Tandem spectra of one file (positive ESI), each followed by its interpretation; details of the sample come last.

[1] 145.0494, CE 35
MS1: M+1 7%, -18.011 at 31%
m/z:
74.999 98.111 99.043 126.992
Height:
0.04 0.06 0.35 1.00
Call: Ion formula probably C6H9O4+. Much of the strong signal is not assigned to this ion. tR 7.9 min.

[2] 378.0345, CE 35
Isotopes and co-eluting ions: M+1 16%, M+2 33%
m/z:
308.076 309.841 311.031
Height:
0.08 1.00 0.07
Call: Likely inorganic or metal-containing ion. This scan alone may not settle the call. Estimated probability 0.78. tR 8.0 min.

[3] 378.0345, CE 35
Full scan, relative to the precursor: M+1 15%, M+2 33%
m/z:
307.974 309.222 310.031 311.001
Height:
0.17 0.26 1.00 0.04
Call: Likely inorganic or metal-containing ion. This scan alone may not settle the call. Estimated probability 0.78. tR 8.1 min.

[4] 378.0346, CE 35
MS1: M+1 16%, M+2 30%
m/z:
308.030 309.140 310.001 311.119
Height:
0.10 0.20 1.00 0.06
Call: Likely inorganic or metal-containing ion. This scan alone may not settle the call. Estimated probability 0.78. tR 7.9 min.

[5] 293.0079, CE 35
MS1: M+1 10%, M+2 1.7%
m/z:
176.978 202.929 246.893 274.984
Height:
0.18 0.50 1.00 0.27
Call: Likely inorganic or metal-containing ion. Estimated probability 0.80. tR 8.1 min.

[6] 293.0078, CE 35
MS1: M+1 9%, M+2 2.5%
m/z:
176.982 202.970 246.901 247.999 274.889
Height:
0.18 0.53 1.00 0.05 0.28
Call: Likely inorganic or metal-containing ion. This scan alone may not settle the call. Estimated probability 0.78. tR 7.9 min.

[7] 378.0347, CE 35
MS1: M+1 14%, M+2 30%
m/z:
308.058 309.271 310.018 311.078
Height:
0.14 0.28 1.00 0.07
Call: Likely inorganic or metal-containing ion. This scan alone may not settle the call. Estimated probability 0.78. tR 7.8 min.

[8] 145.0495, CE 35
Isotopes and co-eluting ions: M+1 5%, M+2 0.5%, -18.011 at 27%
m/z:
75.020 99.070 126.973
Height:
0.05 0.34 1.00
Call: Ion formula probably C6H9O4+. This scan alone may not settle the call. Much of the strong signal is not assigned to this ion. tR 7.9 min.

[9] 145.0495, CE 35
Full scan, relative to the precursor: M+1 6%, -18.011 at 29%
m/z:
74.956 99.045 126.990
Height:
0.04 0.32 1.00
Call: Ion formula probably C6H9O4+. Much of the strong signal is not assigned to this ion. tR 7.8 min.

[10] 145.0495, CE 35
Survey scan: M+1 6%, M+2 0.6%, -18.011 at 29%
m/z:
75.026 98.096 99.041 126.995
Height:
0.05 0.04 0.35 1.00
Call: Ion formula probably C6H9O4+. This scan alone may not settle the call. Much of the strong signal is not assigned to this ion. tR 8.0 min.

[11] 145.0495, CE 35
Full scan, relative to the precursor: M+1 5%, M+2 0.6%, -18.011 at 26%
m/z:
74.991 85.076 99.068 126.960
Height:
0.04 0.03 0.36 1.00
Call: Ion formula probably C6H9O4+. This scan alone may not settle the call. Much of the strong signal is not assigned to this ion. tR 7.8 min.

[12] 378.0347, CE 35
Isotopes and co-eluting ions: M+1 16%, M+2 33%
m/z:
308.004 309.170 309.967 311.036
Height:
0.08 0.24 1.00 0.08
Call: Likely inorganic or metal-containing ion. This scan alone may not settle the call. Estimated probability 0.78. tR 7.8 min.

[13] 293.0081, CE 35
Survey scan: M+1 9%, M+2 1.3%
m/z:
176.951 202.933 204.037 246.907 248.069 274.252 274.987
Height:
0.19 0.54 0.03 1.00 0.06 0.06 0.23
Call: Likely inorganic or metal-containing ion. Estimated probability 0.65. tR 8.0 min.

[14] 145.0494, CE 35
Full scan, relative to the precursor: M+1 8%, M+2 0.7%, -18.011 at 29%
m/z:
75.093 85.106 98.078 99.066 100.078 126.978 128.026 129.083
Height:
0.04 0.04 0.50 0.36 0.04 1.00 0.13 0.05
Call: Ion formula probably C6H9O4+. This scan alone may not settle the call. Much of the strong signal is not assigned to this ion. tR 8.1 min.

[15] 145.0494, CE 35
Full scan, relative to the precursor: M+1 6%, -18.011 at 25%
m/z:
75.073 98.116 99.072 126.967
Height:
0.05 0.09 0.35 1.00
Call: Ion formula probably C6H9O4+. This scan alone may not settle the call. Much of the strong signal is not assigned to this ion. tR 7.9 min.

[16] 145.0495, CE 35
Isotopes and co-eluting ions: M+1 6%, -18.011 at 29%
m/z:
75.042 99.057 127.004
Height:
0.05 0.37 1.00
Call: Ion formula probably C6H9O4+. Much of the strong signal is not assigned to this ion. tR 8.0 min.

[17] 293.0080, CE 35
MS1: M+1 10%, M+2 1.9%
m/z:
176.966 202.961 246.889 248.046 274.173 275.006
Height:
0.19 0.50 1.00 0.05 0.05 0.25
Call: Likely inorganic or metal-containing ion. This scan alone may not settle the call. Estimated probability 0.78. tR 8.0 min.

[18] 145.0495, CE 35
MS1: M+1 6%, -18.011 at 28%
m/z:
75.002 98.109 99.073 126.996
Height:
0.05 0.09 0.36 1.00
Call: Ion formula probably C6H9O4+. Much of the strong signal is not assigned to this ion. tR 8.0 min.

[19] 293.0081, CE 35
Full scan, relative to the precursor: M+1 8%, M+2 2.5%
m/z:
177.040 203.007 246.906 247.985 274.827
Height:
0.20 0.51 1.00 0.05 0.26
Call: Likely inorganic or metal-containing ion. This scan alone may not settle the call. Estimated probability 0.78. tR 8.0 min.

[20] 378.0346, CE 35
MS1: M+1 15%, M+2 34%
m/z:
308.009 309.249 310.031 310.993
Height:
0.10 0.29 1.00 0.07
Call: Likely inorganic or metal-containing ion. This scan alone may not settle the call. Estimated probability 0.78. tR 7.9 min.

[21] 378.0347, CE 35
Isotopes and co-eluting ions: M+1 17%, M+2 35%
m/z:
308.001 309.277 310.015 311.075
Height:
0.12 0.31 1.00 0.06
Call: Likely inorganic or metal-containing ion. This scan alone may not settle the call. Estimated probability 0.78. tR 8.0 min.

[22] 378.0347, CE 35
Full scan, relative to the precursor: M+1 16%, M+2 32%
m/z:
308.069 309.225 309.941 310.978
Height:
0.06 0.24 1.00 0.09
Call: Likely inorganic or metal-containing ion. Estimated probability 0.80. tR 8.0 min.

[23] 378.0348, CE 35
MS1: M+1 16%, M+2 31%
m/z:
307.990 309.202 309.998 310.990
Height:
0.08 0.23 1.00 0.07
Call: Likely inorganic or metal-containing ion. This scan alone may not settle the call. Estimated probability 0.78. tR 8.0 min.

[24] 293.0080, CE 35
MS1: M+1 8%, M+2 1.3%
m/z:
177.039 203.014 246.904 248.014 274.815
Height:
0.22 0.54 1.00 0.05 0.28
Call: Likely inorganic or metal-containing ion. This scan alone may not settle the call. Estimated probability 0.78. tR 7.9 min.

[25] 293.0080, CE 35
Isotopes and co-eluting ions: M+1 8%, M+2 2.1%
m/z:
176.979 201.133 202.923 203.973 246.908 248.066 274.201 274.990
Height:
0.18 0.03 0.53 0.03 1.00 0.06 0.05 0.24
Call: Likely inorganic or metal-containing ion. Estimated probability 0.65. tR 7.9 min.

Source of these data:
Listed for the study as a whole: Jatropha curcas, blank sample
MS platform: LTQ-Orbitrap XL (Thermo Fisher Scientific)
This injection: dev stage: stage 1 (female flower-buds); organism: Jatropha curcas; tissue: fruit; isolate: KDRI2022_SE15_JC0001
Title: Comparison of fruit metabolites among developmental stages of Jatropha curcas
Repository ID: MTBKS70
